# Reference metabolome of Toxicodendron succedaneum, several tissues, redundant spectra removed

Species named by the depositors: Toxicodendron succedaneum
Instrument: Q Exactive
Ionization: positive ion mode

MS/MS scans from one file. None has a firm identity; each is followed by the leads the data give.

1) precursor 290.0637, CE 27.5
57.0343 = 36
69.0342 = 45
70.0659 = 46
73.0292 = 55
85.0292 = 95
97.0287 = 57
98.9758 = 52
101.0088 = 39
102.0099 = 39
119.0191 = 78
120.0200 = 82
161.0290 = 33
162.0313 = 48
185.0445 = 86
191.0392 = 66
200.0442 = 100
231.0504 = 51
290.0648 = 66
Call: Small ions: 97.0287 C5H5O2+.

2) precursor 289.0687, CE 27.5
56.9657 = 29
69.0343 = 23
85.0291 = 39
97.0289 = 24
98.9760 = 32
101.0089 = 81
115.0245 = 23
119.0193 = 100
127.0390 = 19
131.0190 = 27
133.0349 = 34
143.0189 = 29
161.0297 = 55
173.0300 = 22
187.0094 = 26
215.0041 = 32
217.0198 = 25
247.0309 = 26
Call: Small ions: 127.0390 C6H7O3+, 97.0289 C5H5O2+.

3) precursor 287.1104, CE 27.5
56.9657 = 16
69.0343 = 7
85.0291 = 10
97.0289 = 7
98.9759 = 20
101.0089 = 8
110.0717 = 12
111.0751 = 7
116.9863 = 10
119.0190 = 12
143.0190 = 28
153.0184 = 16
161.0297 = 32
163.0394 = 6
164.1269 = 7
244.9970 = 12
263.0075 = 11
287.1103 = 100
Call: Small ions: 110.0717 C5H8N3+, 97.0289 C5H5O2+, 85.0291 C4H5O2+.

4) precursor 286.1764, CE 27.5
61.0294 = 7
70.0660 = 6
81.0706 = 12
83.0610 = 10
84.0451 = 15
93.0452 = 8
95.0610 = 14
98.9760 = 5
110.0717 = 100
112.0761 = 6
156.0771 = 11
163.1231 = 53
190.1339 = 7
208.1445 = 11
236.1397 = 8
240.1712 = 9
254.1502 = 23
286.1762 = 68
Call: C13H24N3O4+; most likely C13H23N3O4 as [M+H]+. No structure assigned. Likely class: Carboxylic acids and derivatives. Confidence 0.79.
Peak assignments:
  m/z 61.0294 C2H5O2+
  m/z 70.0660 C4H8N+
  m/z 81.0706 C6H9+
  m/z 83.0610 C4H7N2+
  m/z 84.0451 C4H6NO+
  m/z 93.0452 C5H5N2+
  m/z 95.0610 C5H7N2+
  m/z 110.0717 C5H8N3+
  m/z 156.0771 C6H10N3O2+
  m/z 163.1231 C10H15N2+
  m/z 190.1339 C11H16N3+
  m/z 208.1445 C11H18N3O+
  m/z 236.1397 C12H18N3O2+
  m/z 240.1712 C12H22N3O2+
  m/z 254.1502 C12H20N3O3+
  m/z 286.1762 precursor

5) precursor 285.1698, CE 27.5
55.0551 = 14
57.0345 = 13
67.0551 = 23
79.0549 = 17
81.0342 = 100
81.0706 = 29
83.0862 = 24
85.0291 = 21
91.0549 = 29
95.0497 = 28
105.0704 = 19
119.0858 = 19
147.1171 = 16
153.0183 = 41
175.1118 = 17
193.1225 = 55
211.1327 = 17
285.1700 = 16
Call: C15H25O5+; most likely C15H24O5 as [M+H]+. No structure assigned. Likely class: Fatty Acyls. Confidence 0.72.
Peak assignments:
  m/z 55.0551 C4H7+
  m/z 57.0345 C3H5O+
  m/z 67.0551 C5H7+
  m/z 79.0549 C6H7+
  m/z 81.0342 C5H5O+
  m/z 81.0706 C6H9+
  m/z 83.0862 C6H11+
  m/z 85.0291 C4H5O2+
  m/z 91.0549 C7H7+
  m/z 95.0497 C6H7O+
  m/z 105.0704 C8H9+
  m/z 119.0858 C9H11+
  m/z 147.1171 C11H15+
  m/z 153.0183 C7H5O4+
  m/z 175.1118 C12H15O+
  m/z 193.1225 C12H17O2+
  m/z 211.1327 C12H19O3+
  m/z 285.1700 precursor
Structure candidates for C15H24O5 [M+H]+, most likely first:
  O=C(CCCCCCCc1ccco1)OCC(O)CO (in silico) 11%
  CCC=CCC1C(=O)CCC1CC(=O)OCC(O)CO 10%
  none of these 79%

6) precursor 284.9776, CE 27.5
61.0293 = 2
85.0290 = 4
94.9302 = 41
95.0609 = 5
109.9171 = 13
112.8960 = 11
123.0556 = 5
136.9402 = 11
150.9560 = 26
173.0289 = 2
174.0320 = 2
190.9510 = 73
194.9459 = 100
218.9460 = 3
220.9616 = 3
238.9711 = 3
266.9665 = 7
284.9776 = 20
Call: Reads as inorganic or metal-containing ion. Confidence 0.80.

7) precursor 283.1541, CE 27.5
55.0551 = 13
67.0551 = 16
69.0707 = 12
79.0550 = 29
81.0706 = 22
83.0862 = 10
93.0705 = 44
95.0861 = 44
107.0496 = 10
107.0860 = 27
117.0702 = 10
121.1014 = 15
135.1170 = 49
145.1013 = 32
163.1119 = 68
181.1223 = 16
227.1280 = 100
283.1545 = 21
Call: C15H23O5+; most likely C15H22O5 as [M+H]+. No structure assigned. Confidence 0.81.
Peak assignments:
  m/z 55.0551 C4H7+
  m/z 67.0551 C5H7+
  m/z 69.0707 C5H9+
  m/z 79.0550 C6H7+
  m/z 81.0706 C6H9+
  m/z 83.0862 C6H11+
  m/z 93.0705 C7H9+
  m/z 95.0861 C7H11+
  m/z 107.0496 C7H7O+
  m/z 107.0860 C8H11+
  m/z 117.0702 C9H9+
  m/z 121.1014 C9H13+
  m/z 135.1170 C10H15+
  m/z 145.1013 C11H13+
  m/z 163.1119 C11H15O+
  m/z 181.1223 C11H17O2+
  m/z 227.1280 C12H19O4+
  m/z 283.1545 precursor

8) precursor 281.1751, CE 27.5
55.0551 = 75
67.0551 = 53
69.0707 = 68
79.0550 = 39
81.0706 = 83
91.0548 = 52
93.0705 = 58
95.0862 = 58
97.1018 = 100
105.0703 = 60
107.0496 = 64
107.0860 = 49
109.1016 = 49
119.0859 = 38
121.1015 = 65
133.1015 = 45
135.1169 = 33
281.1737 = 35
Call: [M+H]+ of C16H24O4, probably CC1CCCC=CC2CC(O)CC2C(O)C=CC(=O)O1. Confidence 0.78.
Peak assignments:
  m/z 55.0551 C4H7+
  m/z 67.0551 C5H7+
  m/z 69.0707 C5H9+
  m/z 79.0550 C6H7+
  m/z 81.0706 C6H9+
  m/z 91.0548 C7H7+
  m/z 93.0705 C7H9+
  m/z 95.0862 C7H11+
  m/z 97.1018 C7H13+
  m/z 105.0703 C8H9+
  m/z 107.0496 C7H7O+
  m/z 107.0860 C8H11+
  m/z 109.1016 C8H13+
  m/z 119.0859 C9H11+
  m/z 121.1015 C9H13+
  m/z 133.1015 C10H13+
  m/z 135.1169 C10H15+
  m/z 281.1737 precursor
Structure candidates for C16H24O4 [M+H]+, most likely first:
  CC1CCCC=CC2CC(O)CC2C(O)C=CC(=O)O1 78%
  none of these 22%

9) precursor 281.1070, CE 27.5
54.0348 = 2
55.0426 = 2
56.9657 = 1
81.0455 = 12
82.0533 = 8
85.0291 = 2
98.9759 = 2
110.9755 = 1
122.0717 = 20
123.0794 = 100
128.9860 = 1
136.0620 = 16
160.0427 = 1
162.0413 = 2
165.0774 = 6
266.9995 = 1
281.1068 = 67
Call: Tentatively Cc1ncc(Cn2c(C)c(CCO)sc2=O)c(N)n1 (C12H16N4O2S, [M+H]+). Confidence 0.65.
Peak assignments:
  m/z 81.0455 C4H5N2+
  m/z 122.0717 C6H8N3+
  m/z 123.0794 C6H9N3+•
  m/z 165.0774 C7H9N4O+
  m/z 281.1068 precursor
Structure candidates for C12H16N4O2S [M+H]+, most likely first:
  Cc1ncc(Cn2c(C)c(CCO)sc2=O)c(N)n1 65%
  none of these 35%

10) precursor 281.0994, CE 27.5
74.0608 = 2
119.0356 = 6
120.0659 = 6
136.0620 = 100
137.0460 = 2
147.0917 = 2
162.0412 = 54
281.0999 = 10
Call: Tentatively 3-hydroxy-2-(7H-purin-6-ylcarbamoylamino)butanoic acid, CC(O)C(NC(=O)Nc1ncnc2nc[nH]c12)C(=O)O (C10H12N6O4, [M+H]+). Confidence 0.66.
Peak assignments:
  m/z 119.0356 C5H3N4+
  m/z 120.0659 C4H10NO3+
  m/z 136.0620 C5H6N5+
  m/z 162.0412 C6H4N5O+
  m/z 281.0999 precursor
Structure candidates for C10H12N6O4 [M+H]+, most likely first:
  3-hydroxy-2-(7H-purin-6-ylcarbamoylamino)butanoic acid, CC(O)C(NC(=O)Nc1ncnc2nc[nH]c12)C(=O)O 66%
  none of these 34%

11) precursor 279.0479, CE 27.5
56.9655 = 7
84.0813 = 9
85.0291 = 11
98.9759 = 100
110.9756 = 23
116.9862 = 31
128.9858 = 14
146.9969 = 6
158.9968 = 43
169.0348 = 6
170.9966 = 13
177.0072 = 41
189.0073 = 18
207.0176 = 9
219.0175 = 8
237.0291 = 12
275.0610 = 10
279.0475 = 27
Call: Probably not a sample metabolite as such: calcium adduct ion, CaC5H16N2O7Na+. Confidence 0.68.

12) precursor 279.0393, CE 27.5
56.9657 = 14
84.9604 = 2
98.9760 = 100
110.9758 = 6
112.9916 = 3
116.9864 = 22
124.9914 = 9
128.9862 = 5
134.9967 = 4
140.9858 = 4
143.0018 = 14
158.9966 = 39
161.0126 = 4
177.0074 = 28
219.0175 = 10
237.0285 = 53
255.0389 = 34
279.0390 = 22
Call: Probably not a sample metabolite as such: calcium adduct ion, CaC8H15O8+. Confidence 0.84.

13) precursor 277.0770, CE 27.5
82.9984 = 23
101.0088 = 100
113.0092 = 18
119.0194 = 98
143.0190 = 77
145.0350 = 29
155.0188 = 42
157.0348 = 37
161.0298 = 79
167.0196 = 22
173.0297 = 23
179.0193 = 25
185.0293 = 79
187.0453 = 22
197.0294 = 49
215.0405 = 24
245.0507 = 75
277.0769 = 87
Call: Losses from the precursor: CH4O to 245.0507, C5H8O4 to 145.0350.

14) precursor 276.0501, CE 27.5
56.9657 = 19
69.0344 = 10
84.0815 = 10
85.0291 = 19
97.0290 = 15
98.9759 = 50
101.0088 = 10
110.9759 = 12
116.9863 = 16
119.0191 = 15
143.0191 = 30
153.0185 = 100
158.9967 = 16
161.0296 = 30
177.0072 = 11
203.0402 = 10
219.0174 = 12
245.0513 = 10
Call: Tentative composition C13H10NO6+. Some main peaks are unassigned, so the spectrum may be mixed.

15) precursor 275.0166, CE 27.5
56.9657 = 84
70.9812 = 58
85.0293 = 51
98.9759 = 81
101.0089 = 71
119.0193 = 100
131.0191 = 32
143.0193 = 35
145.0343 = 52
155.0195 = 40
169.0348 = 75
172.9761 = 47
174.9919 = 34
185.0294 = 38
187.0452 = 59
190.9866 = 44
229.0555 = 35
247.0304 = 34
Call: Probably not a sample metabolite as such: calcium adduct ion, CaC4H13NO10+. Confidence 0.59.

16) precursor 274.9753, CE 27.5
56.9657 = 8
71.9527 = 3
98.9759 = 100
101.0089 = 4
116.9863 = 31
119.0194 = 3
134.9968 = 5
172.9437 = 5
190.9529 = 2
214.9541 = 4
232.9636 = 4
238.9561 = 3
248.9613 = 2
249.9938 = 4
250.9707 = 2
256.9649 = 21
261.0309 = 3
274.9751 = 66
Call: Reads as inorganic or metal-containing ion. Confidence 0.80.

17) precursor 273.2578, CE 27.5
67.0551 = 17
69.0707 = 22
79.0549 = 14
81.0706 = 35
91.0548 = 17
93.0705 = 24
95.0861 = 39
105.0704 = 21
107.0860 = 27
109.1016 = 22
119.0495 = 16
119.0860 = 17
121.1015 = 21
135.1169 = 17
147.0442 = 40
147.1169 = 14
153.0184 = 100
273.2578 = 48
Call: The ion is C20H33+. Confidence 0.99.
Peak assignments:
  m/z 67.0551 C5H7+
  m/z 69.0707 C5H9+
  m/z 79.0549 C6H7+
  m/z 81.0706 C6H9+
  m/z 91.0548 C7H7+
  m/z 93.0705 C7H9+
  m/z 95.0861 C7H11+
  m/z 105.0704 C8H9+
  m/z 107.0860 C8H11+
  m/z 109.1016 C8H13+
  m/z 119.0860 C9H11+
  m/z 121.1015 C9H13+
  m/z 135.1169 C10H15+
  m/z 147.1169 C11H15+
  m/z 273.2578 precursor
Structure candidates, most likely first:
  Geranyl-linalool, C=CC(C)(O)CCC=C(C)CCC=C(C)CCC=C(C)C as [M+H-H2O]+ 8%
  C=CC(C)(O)C(CC=C(C)C)CC=C(C)CCC=C(C)C as [M+H-H2O]+ 5%
  Sclareol, C=CC(C)(O)CCC1C(C)(O)CCC2C(C)(C)CCCC21C as [M+H-2H2O]+ 5%
  none of these 82%

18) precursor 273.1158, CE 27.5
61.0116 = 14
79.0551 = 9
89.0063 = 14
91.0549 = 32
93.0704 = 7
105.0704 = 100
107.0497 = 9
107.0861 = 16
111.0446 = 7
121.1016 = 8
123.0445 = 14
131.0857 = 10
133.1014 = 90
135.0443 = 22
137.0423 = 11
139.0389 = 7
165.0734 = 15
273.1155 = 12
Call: Tentative formulas, best first: C13H21O4S+ (score 0.76, explains 78%); C16H18ClN2+ (score 0.10, explains 54%). If right, neutral C13H20O4S, [M+H]+. Under C13H21O4S+: assigned ions: 165.0734 C10H13S+, 139.0389 C7H7O3+, 137.0423 C8H9S+, 135.0443 C8H7O2+, 133.1014 C10H13+, 131.0857 C10H11+, 123.0445 C7H7O2+, 121.1016 C9H13+, 111.0446 C6H7O2+, 107.0861 C8H11+, 107.0497 C7H7O+, 105.0704 C8H9+, 93.0704 C7H9+, 91.0549 C7H7+, 89.0063 C3H5OS+, 79.0551 C6H7+, 61.0116 C2H5S+.

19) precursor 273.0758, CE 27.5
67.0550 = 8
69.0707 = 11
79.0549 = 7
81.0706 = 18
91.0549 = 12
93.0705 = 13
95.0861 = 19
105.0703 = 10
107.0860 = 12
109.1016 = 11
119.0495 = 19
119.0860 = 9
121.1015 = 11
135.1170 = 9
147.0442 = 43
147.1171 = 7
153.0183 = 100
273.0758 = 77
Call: [M+H]+ of C15H12O5, probably naringenin, O=C1CC(c2ccc(O)cc2)Oc2cc(O)cc(O)c21. Confidence 0.76.
Peak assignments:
  m/z 67.0550 C5H7+
  m/z 79.0549 C6H7+
  m/z 91.0549 C7H7+ benzyl/tropylium
  m/z 93.0705 C7H9+
  m/z 105.0703 C8H9+
  m/z 119.0495 C8H7O+
  m/z 147.0442 C9H7O2+
  m/z 153.0183 C7H5O4+
  m/z 273.0758 precursor
Structure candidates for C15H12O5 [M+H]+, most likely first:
  naringenin, O=C1CC(c2ccc(O)cc2)Oc2cc(O)cc(O)c21 76%
  Naringenin chalcone, O=C(C=Cc1ccc(O)cc1)c1c(O)cc(O)cc1O 17%
  none of these 7%

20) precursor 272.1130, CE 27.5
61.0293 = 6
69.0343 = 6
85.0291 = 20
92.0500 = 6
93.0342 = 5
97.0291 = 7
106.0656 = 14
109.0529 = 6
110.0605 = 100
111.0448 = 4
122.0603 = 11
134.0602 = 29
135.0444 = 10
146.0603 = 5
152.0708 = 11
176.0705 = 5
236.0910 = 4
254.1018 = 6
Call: Tentatively 2-(4-hydroxyanilino)-6-(hydroxymethyl)oxane-3,4,5-triol, OCC1OC(Nc2ccc(O)cc2)C(O)C(O)C1O or a related isomer (C12H17NO6, [M+H]+). Confidence 0.50.
Peak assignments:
  m/z 61.0293 C2H5O2+
  m/z 69.0343 C4H5O+
  m/z 85.0291 C4H5O2+
  m/z 92.0500 C6H6N+
  m/z 93.0342 C6H5O+
  m/z 97.0291 C5H5O2+
  m/z 106.0656 C7H8N+
  m/z 110.0605 C6H8NO+
  m/z 111.0448 C6H7O2+
  m/z 122.0603 C7H8NO+
  m/z 134.0602 C8H8NO+
  m/z 135.0444 C8H7O2+
  m/z 146.0603 C9H8NO+
  m/z 152.0708 C8H10NO2+
  m/z 176.0705 C10H10NO2+
  m/z 254.1018 C12H16NO5+
Structure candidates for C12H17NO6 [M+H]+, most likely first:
  2-(4-hydroxyanilino)-6-(hydroxymethyl)oxane-3,4,5-triol, OCC1OC(Nc2ccc(O)cc2)C(O)C(O)C1O 19%
  P-aminophenyl-alpha-galactopyranoside, Nc1ccc(OC2OC(CO)C(O)C(O)C2O)cc1 8%
  none of these 73%

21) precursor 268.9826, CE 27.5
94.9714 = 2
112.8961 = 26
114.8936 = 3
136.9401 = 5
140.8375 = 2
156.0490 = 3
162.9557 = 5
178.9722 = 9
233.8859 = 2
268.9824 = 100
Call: Reads as inorganic or metal-containing ion. Confidence 0.80.

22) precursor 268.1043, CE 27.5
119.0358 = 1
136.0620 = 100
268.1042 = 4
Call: [M+H]+ of C10H13N5O4, probably Adenosine, Nc1ncnc2c1ncn2C1OC(CO)C(O)C1O. Confidence 0.84.
Peak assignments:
  m/z 136.0620 C5H6N5+ protonated adenine
  m/z 268.1042 precursor
Structure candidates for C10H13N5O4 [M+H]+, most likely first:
  Adenosine, Nc1ncnc2c1ncn2C1OC(CO)C(O)C1O 84%
  none of these 16%

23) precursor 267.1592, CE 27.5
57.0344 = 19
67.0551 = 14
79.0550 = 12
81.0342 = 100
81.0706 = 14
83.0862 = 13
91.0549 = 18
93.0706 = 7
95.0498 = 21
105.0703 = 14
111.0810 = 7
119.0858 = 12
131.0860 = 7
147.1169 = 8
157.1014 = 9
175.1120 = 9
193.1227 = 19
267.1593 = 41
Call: C15H23O4+; most likely C15H22O4 as [M+H]+. No structure assigned. Confidence 0.75.
Peak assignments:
  m/z 57.0344 C3H5O+
  m/z 67.0551 C5H7+
  m/z 79.0550 C6H7+
  m/z 81.0342 C5H5O+
  m/z 81.0706 C6H9+
  m/z 83.0862 C6H11+
  m/z 91.0549 C7H7+
  m/z 93.0706 C7H9+
  m/z 95.0498 C6H7O+
  m/z 105.0703 C8H9+
  m/z 111.0810 C7H11O+
  m/z 119.0858 C9H11+
  m/z 131.0860 C10H11+
  m/z 147.1169 C11H15+
  m/z 157.1014 C12H13+
  m/z 175.1120 C12H15O+
  m/z 193.1227 C12H17O2+
  m/z 267.1593 precursor
Structure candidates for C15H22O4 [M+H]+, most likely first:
  O=C(CCCCCCCc1ccco1)OCC1CO1 (in silico) 14%
  none of these 86%

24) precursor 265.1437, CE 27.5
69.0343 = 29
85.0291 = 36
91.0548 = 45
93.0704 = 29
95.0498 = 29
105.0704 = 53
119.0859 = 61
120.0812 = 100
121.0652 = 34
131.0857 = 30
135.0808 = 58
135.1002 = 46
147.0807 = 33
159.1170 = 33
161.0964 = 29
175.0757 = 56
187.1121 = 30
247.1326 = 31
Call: Losses from the precursor: H2O to 247.1326, C6H10O4 to 119.0859. Small ions: 159.1170 C12H15+, 135.0808 C9H11O+, 131.0857 C10H11+, 121.0652 C8H9O+, 120.0812 C8H10N+, 119.0859 C9H11+, 105.0704 C8H9+, 95.0498 C6H7O+, 93.0704 C7H9+, 91.0548 C7H7+.

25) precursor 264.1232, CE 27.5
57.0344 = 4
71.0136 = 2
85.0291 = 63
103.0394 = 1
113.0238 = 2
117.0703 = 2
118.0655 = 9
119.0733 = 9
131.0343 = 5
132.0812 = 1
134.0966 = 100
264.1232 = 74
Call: Tentative composition C14H18NO4+. Confidence 0.85.
Peak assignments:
  m/z 57.0344 C3H5O+
  m/z 85.0291 C4H5O2+
  m/z 118.0655 C8H8N+
  m/z 131.0343 C5H7O4+
  m/z 134.0966 C9H12N+
  m/z 264.1232 precursor
